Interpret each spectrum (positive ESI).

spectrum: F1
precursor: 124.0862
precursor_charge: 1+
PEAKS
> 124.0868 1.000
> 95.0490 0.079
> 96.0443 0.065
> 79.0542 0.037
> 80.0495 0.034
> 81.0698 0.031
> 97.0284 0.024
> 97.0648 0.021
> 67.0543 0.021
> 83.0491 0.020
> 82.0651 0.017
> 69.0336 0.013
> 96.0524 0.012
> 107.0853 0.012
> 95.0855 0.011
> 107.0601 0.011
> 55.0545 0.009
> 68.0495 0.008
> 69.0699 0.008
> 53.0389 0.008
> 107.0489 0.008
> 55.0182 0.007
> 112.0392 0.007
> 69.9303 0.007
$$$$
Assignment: Precursor loses NH3 to 107.0601. Fragments: 82.0651 C5H8N+, 80.0495 C5H6N+, 67.0543 C5H7+. Likely formula C6H9N3 ([M+H]+, ion C6H10N3+). RT = 2.4 min

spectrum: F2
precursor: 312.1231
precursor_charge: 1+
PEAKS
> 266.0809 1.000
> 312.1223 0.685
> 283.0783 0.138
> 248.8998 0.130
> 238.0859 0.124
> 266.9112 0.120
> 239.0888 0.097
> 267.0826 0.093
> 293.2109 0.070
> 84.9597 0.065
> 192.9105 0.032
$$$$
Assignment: Precursor loses C2H6O to 266.0809. Tentative formulas, best first: C18H18NO4+ (score 0.31, explains 37%). RT = 3.2 min

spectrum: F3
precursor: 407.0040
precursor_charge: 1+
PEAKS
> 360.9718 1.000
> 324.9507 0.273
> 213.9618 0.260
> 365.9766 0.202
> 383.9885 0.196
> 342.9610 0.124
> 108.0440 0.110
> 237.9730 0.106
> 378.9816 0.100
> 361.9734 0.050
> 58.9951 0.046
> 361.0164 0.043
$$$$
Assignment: Reads as inorganic or metal-containing ion. RT = 2.6 min

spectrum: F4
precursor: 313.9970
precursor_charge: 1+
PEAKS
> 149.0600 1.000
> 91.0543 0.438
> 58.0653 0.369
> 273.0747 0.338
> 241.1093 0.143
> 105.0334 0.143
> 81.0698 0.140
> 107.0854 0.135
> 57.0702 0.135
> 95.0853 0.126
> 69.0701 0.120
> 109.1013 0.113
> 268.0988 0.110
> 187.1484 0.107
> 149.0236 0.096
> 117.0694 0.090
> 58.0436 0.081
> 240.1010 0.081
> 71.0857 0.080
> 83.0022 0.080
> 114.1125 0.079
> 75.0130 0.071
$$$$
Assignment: By mass alone: 109.1013 C8H13+, 107.0854 C8H11+, 95.0853 C7H11+, 91.0543 C7H7+, 81.0698 C6H9+, 69.0701 C5H9+, 58.0653 C3H8N+, 57.0702 C4H9+. RT = 3.0 min

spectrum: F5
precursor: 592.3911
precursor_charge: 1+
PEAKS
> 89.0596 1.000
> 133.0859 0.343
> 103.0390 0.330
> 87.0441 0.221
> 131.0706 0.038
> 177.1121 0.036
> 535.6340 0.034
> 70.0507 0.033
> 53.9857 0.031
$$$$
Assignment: Fragment formulas: 133.0859 C6H13O3+, 103.0390 C4H7O3+, 89.0596 C4H9O2+. Likely formula C26H54O13 ([M+NH4]+, ion C26H58NO13+). RT = 3.2 min.
Structure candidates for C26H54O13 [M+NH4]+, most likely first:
  0.16 CCOCCOCCOCCOCCOCCOCCOCCOCCOCCOCCOCCOCCO
  0.09 OCCOCCOCCOCCOCCOCCCCOCCOCCOCCOCCOCCOCCO
  0.75 something else

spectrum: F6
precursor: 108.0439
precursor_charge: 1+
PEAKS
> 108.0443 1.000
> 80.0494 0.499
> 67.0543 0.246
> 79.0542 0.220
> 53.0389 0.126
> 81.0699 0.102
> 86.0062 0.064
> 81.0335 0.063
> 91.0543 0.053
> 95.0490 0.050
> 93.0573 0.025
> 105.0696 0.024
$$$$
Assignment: Precursor loses HCN to 81.0335, CO to 80.0494. Composition C6H6NO+; not identified further. RT = 2.5 min

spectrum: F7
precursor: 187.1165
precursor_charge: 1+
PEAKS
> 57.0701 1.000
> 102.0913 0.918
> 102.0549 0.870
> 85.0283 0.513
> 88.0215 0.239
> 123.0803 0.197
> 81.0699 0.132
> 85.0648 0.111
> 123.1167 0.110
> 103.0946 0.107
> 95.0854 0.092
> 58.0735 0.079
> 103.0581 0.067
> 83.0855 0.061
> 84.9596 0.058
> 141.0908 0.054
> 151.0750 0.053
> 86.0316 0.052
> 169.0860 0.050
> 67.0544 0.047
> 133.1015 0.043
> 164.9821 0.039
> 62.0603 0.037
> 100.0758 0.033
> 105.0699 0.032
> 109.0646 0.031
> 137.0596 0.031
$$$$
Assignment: Likely formula C9H15NO3 ([M+H]+, ion C9H16NO3+). What was isolated is the M+1 isotope of that ion. RT = 3.4 min

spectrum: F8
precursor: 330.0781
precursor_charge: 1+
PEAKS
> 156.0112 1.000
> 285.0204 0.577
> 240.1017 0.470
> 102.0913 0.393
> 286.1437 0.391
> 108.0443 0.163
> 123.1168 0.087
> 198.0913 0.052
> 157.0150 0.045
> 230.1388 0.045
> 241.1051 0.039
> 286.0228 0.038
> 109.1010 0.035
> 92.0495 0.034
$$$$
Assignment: Precursor loses C2H7N to 285.0204. By mass alone: 123.1168 C9H15+, 108.0443 C6H6NO+, 102.0913 C5H12NO+. Tentative formulas, best first: C17H16NO4S+ (score 0.14, explains 76%). RT = 2.9 min

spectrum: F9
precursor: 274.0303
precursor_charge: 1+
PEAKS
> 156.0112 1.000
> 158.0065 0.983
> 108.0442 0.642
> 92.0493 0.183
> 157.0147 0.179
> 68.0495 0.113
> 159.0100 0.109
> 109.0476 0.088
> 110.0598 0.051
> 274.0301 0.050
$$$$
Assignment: By mass alone: 108.0442 C6H6NO+, 92.0493 C6H6N+, 68.0495 C4H6N+. RT = 2.5 min

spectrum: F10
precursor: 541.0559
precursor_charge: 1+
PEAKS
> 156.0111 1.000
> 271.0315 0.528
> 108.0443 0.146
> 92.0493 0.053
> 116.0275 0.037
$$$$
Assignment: The ion at 271.0315 would be the monomer if this is a proton-bound dimer. By mass alone: 108.0443 C6H6NO+, 92.0493 C6H6N+. RT = 2.5 min

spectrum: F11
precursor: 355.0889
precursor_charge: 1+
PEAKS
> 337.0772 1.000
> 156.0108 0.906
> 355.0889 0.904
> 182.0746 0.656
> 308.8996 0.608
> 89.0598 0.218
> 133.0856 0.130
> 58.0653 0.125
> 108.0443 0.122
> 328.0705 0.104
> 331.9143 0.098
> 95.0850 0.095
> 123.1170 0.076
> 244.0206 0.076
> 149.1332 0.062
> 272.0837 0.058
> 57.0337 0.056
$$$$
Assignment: By mass alone: 133.0856 C6H13O3+, 123.1170 C9H15+, 108.0443 C6H6NO+, 95.0850 C7H11+, 89.0598 C4H9O2+, 58.0653 C3H8N+, 57.0337 C3H5O+. Tentative formulas, best first: C14H19N4O3S2+ (score 0.39, explains 74%). RT = 3.3 min

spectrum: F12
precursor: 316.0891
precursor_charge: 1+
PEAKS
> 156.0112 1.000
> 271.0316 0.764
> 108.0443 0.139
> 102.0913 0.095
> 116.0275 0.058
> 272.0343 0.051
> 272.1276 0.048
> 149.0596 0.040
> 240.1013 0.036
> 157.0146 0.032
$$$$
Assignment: Precursor loses C2H7N to 271.0316. By mass alone: 108.0443 C6H6NO+, 102.0913 C5H12NO+. RT = 2.5 min

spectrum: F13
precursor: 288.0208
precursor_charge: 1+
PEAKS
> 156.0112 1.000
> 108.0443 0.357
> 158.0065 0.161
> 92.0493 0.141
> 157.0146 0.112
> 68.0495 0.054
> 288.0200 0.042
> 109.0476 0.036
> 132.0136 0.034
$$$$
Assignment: Tentatively Cc1onc(NS(=O)(=O)c2ccc(N)cc2)c1Cl (C10H10ClN3O3S, [M+H]+). RT = 2.9 min.
Structure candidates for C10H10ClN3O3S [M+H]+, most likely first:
  0.67 Cc1onc(NS(=O)(=O)c2ccc(N)cc2)c1Cl
  0.33 something else

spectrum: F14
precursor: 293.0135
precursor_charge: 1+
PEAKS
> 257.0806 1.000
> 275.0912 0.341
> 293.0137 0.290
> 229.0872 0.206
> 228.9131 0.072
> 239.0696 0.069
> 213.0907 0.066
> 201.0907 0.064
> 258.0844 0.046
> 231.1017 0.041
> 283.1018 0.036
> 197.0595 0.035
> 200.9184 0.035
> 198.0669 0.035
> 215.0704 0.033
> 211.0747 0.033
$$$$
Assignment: Composition C9H10N4NaO2S2+; not identified further. This ion alone may not settle the call. Much of the strong signal is not assigned to this ion. RT = 2.7 min

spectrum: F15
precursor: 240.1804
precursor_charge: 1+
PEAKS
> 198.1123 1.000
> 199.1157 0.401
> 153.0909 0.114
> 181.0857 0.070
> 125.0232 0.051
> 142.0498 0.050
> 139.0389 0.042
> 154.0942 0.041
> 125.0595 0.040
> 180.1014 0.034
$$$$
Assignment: Ion formula probably C10H26NO5+. This spectrum alone may not be enough to confirm it. Much of the strong signal is not assigned to this ion. RT = 3.3 min

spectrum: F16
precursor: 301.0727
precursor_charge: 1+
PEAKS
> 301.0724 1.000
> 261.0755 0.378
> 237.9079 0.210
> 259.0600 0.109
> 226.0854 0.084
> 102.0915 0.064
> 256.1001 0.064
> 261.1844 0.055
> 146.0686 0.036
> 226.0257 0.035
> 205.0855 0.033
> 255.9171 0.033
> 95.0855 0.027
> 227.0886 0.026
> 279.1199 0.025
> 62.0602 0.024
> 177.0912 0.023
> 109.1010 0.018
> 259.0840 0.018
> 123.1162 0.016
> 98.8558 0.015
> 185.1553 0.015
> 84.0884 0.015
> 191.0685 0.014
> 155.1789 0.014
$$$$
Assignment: Ion formula probably C13H17O6S+. This scan alone may not settle the call. RT = 2.8 min

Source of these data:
Mass spectrometer: Q Exactive
Run details: run type: standard; method: C18 reverse phase, positive ESI, Q Exactive; extract: ethyl acetate
Study: Chemical and Genetic Fungal Diversity
Keywords: LCMS, ALTERNARIA
